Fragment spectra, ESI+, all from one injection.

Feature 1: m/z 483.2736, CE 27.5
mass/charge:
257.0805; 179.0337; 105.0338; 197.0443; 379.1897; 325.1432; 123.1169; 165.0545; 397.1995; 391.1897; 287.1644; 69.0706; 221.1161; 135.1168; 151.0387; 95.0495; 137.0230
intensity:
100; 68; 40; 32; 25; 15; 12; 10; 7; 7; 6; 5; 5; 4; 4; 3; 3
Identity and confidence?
Likely formula C29H38O6 ([M+H]+, ion C29H39O6+). Confidence 0.82.
Peak assignments: 69.0706 C5H9+ | 105.0338 C7H5O+ | 123.1169 C9H15+ | 135.1168 C10H15+ | 165.0545 C9H9O3+ | 179.0337 C9H7O4+ | 197.0443 C9H9O5+ | 257.0805 C15H13O4+ | 287.1644 C18H23O3+ | 325.1432 C20H21O4+ | 379.1897 C24H27O4+

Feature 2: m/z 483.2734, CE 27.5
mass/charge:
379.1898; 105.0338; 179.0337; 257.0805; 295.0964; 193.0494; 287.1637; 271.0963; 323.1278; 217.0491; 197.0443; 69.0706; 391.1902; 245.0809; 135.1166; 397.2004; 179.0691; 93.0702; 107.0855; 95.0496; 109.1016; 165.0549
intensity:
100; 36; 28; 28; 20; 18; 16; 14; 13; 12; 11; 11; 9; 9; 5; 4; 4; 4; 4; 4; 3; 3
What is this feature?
Likely formula C29H38O6 ([M+H]+, ion C29H39O6+). Confidence 0.79.
Peak assignments: 69.0706 C5H9+ | 93.0702 C7H9+ | 105.0338 C7H5O+ | 135.1166 C10H15+ | 179.0337 C9H7O4+ | 193.0494 C10H9O4+ | 197.0443 C9H9O5+ | 217.0491 C12H9O4+ | 245.0809 C14H13O4+ | 257.0805 C15H13O4+ | 271.0963 C16H15O4+ | 287.1637 C18H23O3+ | 295.0964 C18H15O4+ | 323.1278 C20H19O4+ | 379.1898 C24H27O4+ | 397.2004 C24H29O5+

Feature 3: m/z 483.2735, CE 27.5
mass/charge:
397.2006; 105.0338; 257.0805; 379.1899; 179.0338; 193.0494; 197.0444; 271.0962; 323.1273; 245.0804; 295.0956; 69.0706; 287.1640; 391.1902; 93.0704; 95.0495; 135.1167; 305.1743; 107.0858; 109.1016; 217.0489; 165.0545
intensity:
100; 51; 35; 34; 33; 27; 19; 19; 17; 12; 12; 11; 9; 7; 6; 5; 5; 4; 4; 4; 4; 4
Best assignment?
Likely formula C29H38O6 ([M+H]+, ion C29H39O6+). Confidence 0.79.
Peak assignments: 69.0706 C5H9+ | 93.0704 C7H9+ | 95.0495 C6H7O+ | 105.0338 C7H5O+ | 107.0858 C8H11+ | 135.1167 C10H15+ | 179.0338 C9H7O4+ | 193.0494 C10H9O4+ | 197.0444 C9H9O5+ | 245.0804 C14H13O4+ | 257.0805 C15H13O4+ | 271.0962 C16H15O4+ | 287.1640 C18H23O3+ | 305.1743 C18H25O4+ | 323.1273 C20H19O4+ | 379.1899 C24H27O4+ | 397.2006 C24H29O5+

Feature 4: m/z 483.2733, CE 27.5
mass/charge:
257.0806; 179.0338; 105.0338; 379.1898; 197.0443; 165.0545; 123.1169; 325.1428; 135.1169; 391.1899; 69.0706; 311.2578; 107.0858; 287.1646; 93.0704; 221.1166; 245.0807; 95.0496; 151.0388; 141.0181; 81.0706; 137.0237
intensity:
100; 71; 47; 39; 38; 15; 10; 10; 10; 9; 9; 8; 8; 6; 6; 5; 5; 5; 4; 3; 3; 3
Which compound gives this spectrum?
Likely formula C29H38O6 ([M+H]+, ion C29H39O6+). Confidence 0.82.
Peak assignments: 69.0706 C5H9+ | 93.0704 C7H9+ | 95.0496 C6H7O+ | 105.0338 C7H5O+ | 107.0858 C8H11+ | 123.1169 C9H15+ | 135.1169 C10H15+ | 151.0388 C8H7O3+ | 165.0545 C9H9O3+ | 179.0338 C9H7O4+ | 197.0443 C9H9O5+ | 221.1166 C13H17O3+ | 245.0807 C14H13O4+ | 257.0806 C15H13O4+ | 287.1646 C18H23O3+ | 325.1428 C20H21O4+ | 379.1898 C24H27O4+

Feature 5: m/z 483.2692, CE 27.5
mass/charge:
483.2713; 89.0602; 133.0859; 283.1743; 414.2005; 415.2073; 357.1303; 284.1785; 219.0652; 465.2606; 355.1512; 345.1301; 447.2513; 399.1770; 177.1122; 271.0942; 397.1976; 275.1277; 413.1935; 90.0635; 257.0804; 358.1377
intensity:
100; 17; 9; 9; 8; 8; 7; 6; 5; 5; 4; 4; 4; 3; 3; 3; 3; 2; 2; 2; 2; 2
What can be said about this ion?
Mass differences fit H2O to 465.2606, C5H8 to 415.2073. Tentative formulas, best first: C24H39N2O8+, score 0.61; C22H44O9P+, score 0.39. Under C24H39N2O8+: fragments: 465.2606 C24H37N2O7+, 447.2513 C24H35N2O6+, 415.2073 C19H31N2O8+, 413.1935 C19H29N2O8+, 399.1770 C18H27N2O8+, 397.1976 C19H29N2O7+, 357.1303 C15H21N2O8+, 355.1512 C16H23N2O7+, 345.1301 C14H21N2O8+, 283.1743 C12H27O7+, 275.1277 C16H19O4+, 257.0804 C15H13O4+, 219.0652 C12H11O4+, 177.1122 C8H17O4+, 133.0859 C6H13O3+, 89.0602 C4H9O2+.

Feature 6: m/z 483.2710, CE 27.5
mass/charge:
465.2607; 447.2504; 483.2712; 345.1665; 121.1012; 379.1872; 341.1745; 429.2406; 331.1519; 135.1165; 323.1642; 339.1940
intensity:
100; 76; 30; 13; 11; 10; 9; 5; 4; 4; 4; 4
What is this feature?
Mass differences fit H2O to 465.2607, 2 H2O to 447.2504. Low-mass fragments fit 121.1012 C9H13+. Tentative formulas, best first: C27H40NaO6+, score 0.48.

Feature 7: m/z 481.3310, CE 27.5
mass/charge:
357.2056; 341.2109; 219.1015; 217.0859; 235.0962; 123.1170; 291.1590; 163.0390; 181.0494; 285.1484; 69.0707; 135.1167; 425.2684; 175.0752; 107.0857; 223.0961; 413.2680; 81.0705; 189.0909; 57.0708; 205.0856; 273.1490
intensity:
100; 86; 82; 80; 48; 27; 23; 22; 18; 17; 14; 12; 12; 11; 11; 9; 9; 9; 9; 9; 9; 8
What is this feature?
Tentative composition C31H45O4+. Confidence 0.86.
Peak assignments: 57.0708 C4H9+ | 69.0707 C5H9+ | 81.0705 C6H9+ | 107.0857 C8H11+ | 123.1170 C9H15+ | 135.1167 C10H15+ | 163.0390 C9H7O3+ | 175.0752 C11H11O2+ | 181.0494 C9H9O4+ | 189.0909 C12H13O2+ | 205.0856 C12H13O3+ | 217.0859 C13H13O3+ | 219.1015 C13H15O3+ | 223.0961 C12H15O4+ | 235.0962 C13H15O4+ | 273.1490 C17H21O3+ | 285.1484 C18H21O3+ | 291.1590 C17H23O4+ | 341.2109 C22H29O3+ | 357.2056 C22H29O4+ | 413.2680 C26H37O4+ | 425.2684 C27H37O4+

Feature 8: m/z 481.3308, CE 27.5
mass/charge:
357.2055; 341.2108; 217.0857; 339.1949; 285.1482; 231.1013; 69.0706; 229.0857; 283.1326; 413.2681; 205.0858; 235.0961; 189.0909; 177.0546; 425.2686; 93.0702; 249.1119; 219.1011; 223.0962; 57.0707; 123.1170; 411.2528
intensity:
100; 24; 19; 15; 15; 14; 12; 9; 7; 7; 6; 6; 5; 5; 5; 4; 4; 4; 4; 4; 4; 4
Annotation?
Tentative composition C31H45O4+. Confidence 0.86.
Peak assignments: 69.0706 C5H9+ | 93.0702 C7H9+ | 177.0546 C10H9O3+ | 189.0909 C12H13O2+ | 205.0858 C12H13O3+ | 217.0857 C13H13O3+ | 219.1011 C13H15O3+ | 229.0857 C14H13O3+ | 231.1013 C14H15O3+ | 235.0961 C13H15O4+ | 249.1119 C14H17O4+ | 283.1326 C18H19O3+ | 285.1482 C18H21O3+ | 339.1949 C22H27O3+ | 341.2108 C22H29O3+ | 357.2055 C22H29O4+ | 413.2681 C26H37O4+ | 425.2686 C27H37O4+

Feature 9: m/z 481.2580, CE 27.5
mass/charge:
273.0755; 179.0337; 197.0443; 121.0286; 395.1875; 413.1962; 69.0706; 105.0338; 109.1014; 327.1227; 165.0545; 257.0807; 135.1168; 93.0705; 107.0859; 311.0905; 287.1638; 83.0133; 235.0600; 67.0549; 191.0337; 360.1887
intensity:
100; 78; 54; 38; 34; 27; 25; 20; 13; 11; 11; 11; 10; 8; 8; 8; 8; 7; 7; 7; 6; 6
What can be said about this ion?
Likely formula C29H36O6 ([M+H]+, ion C29H37O6+). Confidence 0.84.
Peak assignments: 67.0549 C5H7+ | 69.0706 C5H9+ | 83.0133 C4H3O2+ | 93.0705 C7H9+ | 105.0338 C7H5O+ | 107.0859 C8H11+ | 109.1014 C8H13+ | 121.0286 C7H5O2+ | 135.1168 C10H15+ | 165.0545 C9H9O3+ | 179.0337 C9H7O4+ | 191.0337 C10H7O4+ | 197.0443 C9H9O5+ | 235.0600 C12H11O5+ | 257.0807 C15H13O4+ | 273.0755 C15H13O5+ | 287.1638 C18H23O3+ | 311.0905 C18H15O5+ | 327.1227 C19H19O5+ | 413.1962 C24H29O6+

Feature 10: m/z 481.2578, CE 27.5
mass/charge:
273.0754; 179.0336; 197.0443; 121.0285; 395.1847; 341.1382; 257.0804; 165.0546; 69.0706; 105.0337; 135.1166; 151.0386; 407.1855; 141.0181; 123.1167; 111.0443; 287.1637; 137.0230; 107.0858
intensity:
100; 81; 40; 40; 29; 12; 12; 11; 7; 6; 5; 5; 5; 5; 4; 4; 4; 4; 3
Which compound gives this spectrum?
Likely formula C29H36O6 ([M+H]+, ion C29H37O6+). Confidence 0.84.
Peak assignments: 69.0706 C5H9+ | 105.0337 C7H5O+ | 121.0285 C7H5O2+ | 123.1167 C9H15+ | 135.1166 C10H15+ | 141.0181 C6H5O4+ | 151.0386 C8H7O3+ | 165.0546 C9H9O3+ | 179.0336 C9H7O4+ | 197.0443 C9H9O5+ | 257.0804 C15H13O4+ | 273.0754 C15H13O5+ | 341.1382 C20H21O5+ | 395.1847 C24H27O5+ | 407.1855 C25H27O5+

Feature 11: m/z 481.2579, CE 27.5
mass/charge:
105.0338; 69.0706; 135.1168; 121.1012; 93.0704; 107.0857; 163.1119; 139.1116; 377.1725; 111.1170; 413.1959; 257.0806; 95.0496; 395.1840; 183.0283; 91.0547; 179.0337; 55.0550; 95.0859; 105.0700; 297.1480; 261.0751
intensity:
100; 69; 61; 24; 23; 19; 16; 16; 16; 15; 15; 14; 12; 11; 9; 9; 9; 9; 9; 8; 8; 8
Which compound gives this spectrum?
Likely formula C29H36O6 ([M+H]+, ion C29H37O6+). Confidence 0.80.
Peak assignments: 55.0550 C4H7+ | 69.0706 C5H9+ | 91.0547 C7H7+ | 93.0704 C7H9+ | 95.0496 C6H7O+ | 95.0859 C7H11+ | 105.0338 C7H5O+ | 105.0700 C8H9+ | 107.0857 C8H11+ | 111.1170 C8H15+ | 121.1012 C9H13+ | 135.1168 C10H15+ | 139.1116 C9H15O+ | 163.1119 C11H15O+ | 179.0337 C9H7O4+ | 183.0283 C8H7O5+ | 257.0806 C15H13O4+ | 261.0751 C14H13O5+ | 297.1480 C19H21O3+ | 413.1959 C24H29O6+

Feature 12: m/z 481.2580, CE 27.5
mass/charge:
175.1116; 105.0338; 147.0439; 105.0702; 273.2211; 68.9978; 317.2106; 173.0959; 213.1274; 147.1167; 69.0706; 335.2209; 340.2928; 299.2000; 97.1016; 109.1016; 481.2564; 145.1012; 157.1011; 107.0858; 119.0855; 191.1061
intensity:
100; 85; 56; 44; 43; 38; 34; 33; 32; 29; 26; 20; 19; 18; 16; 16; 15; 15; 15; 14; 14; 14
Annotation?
Tentative formulas, best first: C29H37O6+, score 0.87. Under C29H37O6+: fragments: 335.2209 C20H31O4+, 317.2106 C20H29O3+, 299.2000 C20H27O2+, 273.2211 C19H29O+, 213.1274 C15H17O+, 191.1061 C12H15O2+, 175.1116 C12H15O+, 173.0959 C12H13O+, 157.1011 C12H13+, 147.1167 C11H15+, 147.0439 C9H7O2+, 145.1012 C11H13+, 119.0855 C9H11+, 109.1016 C8H13+, 107.0858 C8H11+, 105.0702 C8H9+, 105.0338 C7H5O+, 97.1016 C7H13+, 69.0706 C5H9+, 68.9978 C3HO2+.

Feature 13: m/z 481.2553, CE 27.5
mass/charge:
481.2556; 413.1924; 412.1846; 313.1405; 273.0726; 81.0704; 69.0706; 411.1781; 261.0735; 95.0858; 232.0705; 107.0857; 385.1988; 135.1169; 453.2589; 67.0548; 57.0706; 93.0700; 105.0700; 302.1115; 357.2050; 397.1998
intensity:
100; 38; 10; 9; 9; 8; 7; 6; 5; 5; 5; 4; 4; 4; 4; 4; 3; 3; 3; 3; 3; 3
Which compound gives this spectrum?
Mass differences fit C5H8 to 413.1924. Tentative formulas, best first: C22H42O9P+, score 0.76; C27H38NaO6+, score 0.21. Top candidate: [M+H]+ of C22H41O9P. Under C22H42O9P+: fragments: 413.1924 C17H34O9P+, 411.1781 C17H32O9P+, 397.1998 C17H34O8P+, 385.1988 C16H34O8P+, 357.2050 C15H34O7P+, 313.1405 C12H26O7P+, 273.0726 C8H18O8P+, 261.0735 C7H18O8P+, 135.1169 C10H15+, 107.0857 C8H11+, 105.0700 C8H9+, 95.0858 C7H11+, 93.0700 C7H9+, 81.0704 C6H9+, 69.0706 C5H9+, 67.0548 C5H7+, 57.0706 C4H9+.

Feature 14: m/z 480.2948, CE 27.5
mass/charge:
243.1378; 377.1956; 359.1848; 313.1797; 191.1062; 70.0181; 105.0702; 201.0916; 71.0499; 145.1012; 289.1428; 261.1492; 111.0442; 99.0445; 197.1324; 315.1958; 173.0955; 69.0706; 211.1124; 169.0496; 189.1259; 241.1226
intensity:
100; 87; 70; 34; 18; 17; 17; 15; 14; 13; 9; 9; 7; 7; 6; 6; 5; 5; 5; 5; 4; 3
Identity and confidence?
Tentative composition C26H42NO7+. Confidence 0.81.
Peak assignments: 69.0706 C5H9+ | 71.0499 C4H7O+ | 99.0445 C5H7O2+ | 105.0702 C8H9+ | 111.0442 C6H7O2+ | 145.1012 C11H13+ | 169.0496 C8H9O4+ | 173.0955 C12H13O+ | 191.1062 C12H15O2+ | 197.1324 C15H17+ | 201.0916 C13H13O2+ | 211.1124 C15H15O+ | 243.1378 C16H19O2+ | 261.1492 C16H21O3+ | 289.1428 C17H21O4+ | 315.1958 C20H27O3+ | 377.1956 C21H29O6+

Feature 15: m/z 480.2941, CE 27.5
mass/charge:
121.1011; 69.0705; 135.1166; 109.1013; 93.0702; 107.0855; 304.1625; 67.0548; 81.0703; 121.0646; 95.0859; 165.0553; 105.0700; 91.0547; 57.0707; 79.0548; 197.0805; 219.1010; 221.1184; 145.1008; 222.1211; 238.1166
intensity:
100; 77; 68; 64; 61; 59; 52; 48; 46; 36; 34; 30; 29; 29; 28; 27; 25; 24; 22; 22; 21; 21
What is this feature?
Tentative composition C26H42NO7+. Confidence 0.61.
Peak assignments: 57.0707 C4H9+ | 67.0548 C5H7+ | 69.0705 C5H9+ | 79.0548 C6H7+ | 81.0703 C6H9+ | 91.0547 C7H7+ | 93.0702 C7H9+ | 95.0859 C7H11+ | 105.0700 C8H9+ | 107.0855 C8H11+ | 109.1013 C8H13+ | 121.0646 C8H9O+ | 121.1011 C9H13+ | 135.1166 C10H15+ | 145.1008 C11H13+ | 165.0553 C9H9O3+ | 197.0805 C10H13O4+ | 219.1010 C13H15O3+ | 221.1184 C13H17O3+

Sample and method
Study organism: Hypericum longistylum
Acquired on: Q Exactive
Study: Reference metabolome of Hypericum longistylum, several tissues, redundant spectra removed
